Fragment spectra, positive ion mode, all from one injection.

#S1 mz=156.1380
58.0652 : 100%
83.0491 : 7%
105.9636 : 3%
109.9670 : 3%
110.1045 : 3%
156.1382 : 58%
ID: Assigned ions: 83.0491 C5H7O+, 58.0652 C3H8N+. [M+H]+ of C9H17NO; a weak lead is Triacetonamine, CC1(C)CC(=O)CC(C)(C)N1 or something close to it. Likely class: Piperidines. RT = 1583 s.
Chance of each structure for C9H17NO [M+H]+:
  Triacetonamine, CC1(C)CC(=O)CC(C)(C)N1, p=42%
  something else, p=58%

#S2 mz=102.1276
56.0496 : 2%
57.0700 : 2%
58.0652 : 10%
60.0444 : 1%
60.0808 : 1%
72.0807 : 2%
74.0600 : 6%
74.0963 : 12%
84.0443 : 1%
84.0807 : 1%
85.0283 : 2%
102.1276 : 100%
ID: Mass differences fit C2H4 to 74.0963, C2H7N to 57.0700. Main product ions: 74.0963 C4H12N+, 72.0807 C4H10N+, 58.0652 C3H8N+, 57.0700 C4H9+. C6H16N+; most likely C6H15N as [M+H]+. No structure assigned. RT = 1584 s.
Chance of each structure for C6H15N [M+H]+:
  Triethylamine, CCN(CC)CC, p=33%
  something else, p=67%

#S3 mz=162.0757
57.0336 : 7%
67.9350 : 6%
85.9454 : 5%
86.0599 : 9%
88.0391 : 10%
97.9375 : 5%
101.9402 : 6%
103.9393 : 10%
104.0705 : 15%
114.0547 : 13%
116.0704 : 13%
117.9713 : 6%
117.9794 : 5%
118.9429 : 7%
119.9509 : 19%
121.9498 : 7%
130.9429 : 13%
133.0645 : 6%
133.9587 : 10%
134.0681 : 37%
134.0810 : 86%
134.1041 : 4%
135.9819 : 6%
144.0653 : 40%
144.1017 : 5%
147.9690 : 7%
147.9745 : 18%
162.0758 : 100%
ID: Mass differences fit H2O to 144.0653, CO to 134.0810, CH2O2 to 116.0704. Tentative composition C6H12NO4+. This spectrum alone may not be enough to confirm it. RT = 1588 s

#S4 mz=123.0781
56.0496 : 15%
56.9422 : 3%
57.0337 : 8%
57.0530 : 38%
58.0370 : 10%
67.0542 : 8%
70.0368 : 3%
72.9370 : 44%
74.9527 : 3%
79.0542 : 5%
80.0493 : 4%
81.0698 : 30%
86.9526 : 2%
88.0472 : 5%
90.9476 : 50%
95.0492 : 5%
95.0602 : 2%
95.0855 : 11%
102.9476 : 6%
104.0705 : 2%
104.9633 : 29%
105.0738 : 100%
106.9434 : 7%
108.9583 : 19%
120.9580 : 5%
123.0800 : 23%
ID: By mass alone: 81.0698 C6H9+, 79.0542 C6H7+, 67.0542 C5H7+, 57.0337 C3H5O+, 56.0496 C3H6N+. No formula scored well. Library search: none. RT = 1589 s

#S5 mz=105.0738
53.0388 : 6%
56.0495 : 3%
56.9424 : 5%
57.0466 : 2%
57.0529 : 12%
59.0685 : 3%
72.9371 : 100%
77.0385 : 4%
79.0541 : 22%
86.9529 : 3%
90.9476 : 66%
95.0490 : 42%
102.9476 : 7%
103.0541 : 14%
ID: Tentative composition C4H10NO2+. What was isolated is the M+1 isotope of that ion. RT = 1589 s

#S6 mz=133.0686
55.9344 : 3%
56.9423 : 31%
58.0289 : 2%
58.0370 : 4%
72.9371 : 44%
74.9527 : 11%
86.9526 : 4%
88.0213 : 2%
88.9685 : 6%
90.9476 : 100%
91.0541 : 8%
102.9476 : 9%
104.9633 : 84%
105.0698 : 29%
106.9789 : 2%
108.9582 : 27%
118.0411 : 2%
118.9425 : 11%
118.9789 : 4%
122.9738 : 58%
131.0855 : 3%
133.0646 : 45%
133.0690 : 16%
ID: No formula scored well. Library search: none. RT = 1589 s

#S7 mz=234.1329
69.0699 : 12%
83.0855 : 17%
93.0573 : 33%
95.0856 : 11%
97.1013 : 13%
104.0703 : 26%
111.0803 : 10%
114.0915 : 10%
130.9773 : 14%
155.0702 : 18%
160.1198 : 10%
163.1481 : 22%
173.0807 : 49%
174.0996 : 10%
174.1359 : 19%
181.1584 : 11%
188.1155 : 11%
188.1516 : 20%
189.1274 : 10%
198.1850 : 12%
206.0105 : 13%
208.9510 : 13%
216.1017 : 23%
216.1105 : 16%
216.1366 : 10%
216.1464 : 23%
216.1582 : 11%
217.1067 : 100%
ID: Mass differences fit NH3 to 217.1067. Fragment formulas: 217.1067 C10H17O5+, 173.0807 C8H13O4+, 155.0702 C8H11O3+, 104.0703 C4H10NO2+. Tentative composition C10H20NO5+. RT = 1603 s.
Chance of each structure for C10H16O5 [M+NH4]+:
  Lactone G (AA-DEG), O=C1CCCCC(=O)OCCOCCO1, p=30%
  something else, p=70%

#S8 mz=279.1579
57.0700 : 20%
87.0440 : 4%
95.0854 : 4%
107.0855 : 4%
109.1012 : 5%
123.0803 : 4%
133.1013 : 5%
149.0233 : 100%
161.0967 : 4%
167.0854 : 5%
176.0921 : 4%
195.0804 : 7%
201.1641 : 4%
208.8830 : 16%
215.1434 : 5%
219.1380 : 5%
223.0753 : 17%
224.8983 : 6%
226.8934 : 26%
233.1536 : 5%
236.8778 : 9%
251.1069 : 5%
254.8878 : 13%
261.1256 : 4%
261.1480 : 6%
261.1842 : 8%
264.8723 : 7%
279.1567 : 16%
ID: Fragments: 261.1480 C16H21O3+, 219.1380 C14H19O2+, 195.0804 C14H11O+, 149.0233 C8H5O3+, 133.1013 C10H13+, 57.0700 C4H9+. C16H23O4+; most likely C16H22O4 as [M+H]+. No structure assigned. Likely class: Benzene and substituted derivatives. RT = 1613 s.
Chance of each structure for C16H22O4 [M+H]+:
  Dibutyl phthalate, CCCCOC(=O)c1ccccc1C(=O)OCCCC, p=30%
  Diisobutyl phthalate, CC(C)COC(=O)c1ccccc1C(=O)OCC(C)C, p=5%
  something else, p=65%

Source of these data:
Instrument: Q Exactive HF
Preparation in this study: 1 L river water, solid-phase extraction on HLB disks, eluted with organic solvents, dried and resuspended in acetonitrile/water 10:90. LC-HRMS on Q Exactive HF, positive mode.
Setting: river, Luxembourg monitoring
Material: river surface water
Method: LC-HRMS Q Exactive HF, positive mode
Extract: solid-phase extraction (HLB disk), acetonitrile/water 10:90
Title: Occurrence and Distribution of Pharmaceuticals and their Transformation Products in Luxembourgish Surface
